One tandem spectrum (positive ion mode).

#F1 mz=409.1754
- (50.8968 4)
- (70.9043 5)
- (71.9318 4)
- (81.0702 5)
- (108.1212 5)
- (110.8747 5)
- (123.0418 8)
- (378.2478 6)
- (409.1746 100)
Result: Tentative composition C21H26N2NaO5+. Another ion of the same compound would help confirm this. RT = 325 s

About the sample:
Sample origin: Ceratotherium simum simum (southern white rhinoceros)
Mass spectrometer: Q Exactive
This injection: extract: methanol-water (1:1); health: healthy; material: feces; latitude and longitude as deposited: 32.88 N, 117.23 W; sex: female; setting: zoo; method: C18 reverse phase, positive ESI, Q Exactive
Title: SD Zoo - Rhino fecal samples 2019
Keywords: Rhino, fecal
Accession: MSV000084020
